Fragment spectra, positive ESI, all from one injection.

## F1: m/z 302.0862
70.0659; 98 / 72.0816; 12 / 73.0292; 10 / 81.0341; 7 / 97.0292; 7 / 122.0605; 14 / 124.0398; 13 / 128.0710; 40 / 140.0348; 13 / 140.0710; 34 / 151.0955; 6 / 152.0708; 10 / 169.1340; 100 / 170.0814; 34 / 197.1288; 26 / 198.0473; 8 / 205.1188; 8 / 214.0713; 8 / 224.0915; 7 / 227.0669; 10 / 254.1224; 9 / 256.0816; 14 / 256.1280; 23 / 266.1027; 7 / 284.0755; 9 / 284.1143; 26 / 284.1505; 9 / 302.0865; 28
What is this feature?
Mass differences fit CH2O2 to 256.0816, C6H10O5 to 140.0348. Low-mass fragments fit 140.0710 C7H10NO2+, 140.0348 C6H6NO3+, 128.0710 C6H10NO2+, 124.0398 C6H6NO2+, 122.0605 C7H8NO+, 97.0292 C5H5O2+, 81.0341 C5H5O+, 73.0292 C3H5O2+, 72.0816 C4H10N+, 70.0659 C4H8N+. Formula: undetermined. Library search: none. Eluted at 3.3 min.

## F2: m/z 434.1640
70.0661; 62 C4H8N+ / 84.0450; 21 C4H6NO+ / 85.0292; 53 C4H5O2+ / 97.0290; 48 C5H5O2+ / 98.0605; 32 C5H8NO+ / 102.0559; 20 C4H8NO2+ / 111.0444; 46 C6H7O2+ / 126.0556; 30 C6H8NO2+ / 127.0393; 27 C6H7O3+ / 130.0502; 48 C5H8NO3+ / 130.0863; 28 C6H12NO2+ / 162.0766; 36 C6H12NO4+ / 197.9843; 19 / 218.0353; 22 / 244.0133; 36 / 245.1136; 44 / 247.0498; 24 / 265.0602; 56 / 272.0780; 20 / 272.1145; 24 C12H18NO6+ / 302.0863; 26 C10H17NNaO8+ / 302.1303; 31 / 323.0424; 40 / 350.1704; 39 / 368.1445; 19 / 380.1881; 49 / 398.1504; 31 / 416.1609; 100
Annotation?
Likely formula C16H29NO11 ([M+Na]+, ion C16H29NNaO11+). This ion alone may not settle the call. Eluted at 3.3 min.

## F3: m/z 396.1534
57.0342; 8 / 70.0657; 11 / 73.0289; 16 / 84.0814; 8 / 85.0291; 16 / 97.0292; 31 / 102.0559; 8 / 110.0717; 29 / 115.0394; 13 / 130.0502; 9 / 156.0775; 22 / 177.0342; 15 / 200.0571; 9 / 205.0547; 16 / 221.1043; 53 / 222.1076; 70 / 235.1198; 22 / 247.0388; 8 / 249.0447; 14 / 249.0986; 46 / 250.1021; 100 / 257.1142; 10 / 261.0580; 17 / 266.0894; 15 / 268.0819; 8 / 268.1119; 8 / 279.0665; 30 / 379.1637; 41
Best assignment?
Low-mass fragments fit 156.0775 C6H10N3O2+, 130.0502 C5H8NO3+, 115.0394 C5H7O3+, 110.0717 C5H8N3+, 102.0559 C4H8NO2+, 97.0292 C5H5O2+, 85.0291 C4H5O2+, 84.0814 C5H10N+, 73.0289 C3H5O2+, 70.0657 C4H8N+, 57.0342 C3H5O+. Formula: undetermined. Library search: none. Eluted at 3.3 min.

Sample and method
Source given for the study: cereal vinegar sediment (food)
Instrument: Q Exactive HF-X
Material: cereal vinegar sediment
Method: positive mode, HSS T3, Q Exactive HF-X
Extract: 80% methanol
Study: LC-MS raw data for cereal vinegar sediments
Tags: cereal vinegar sediment, LC-MS
MassIVE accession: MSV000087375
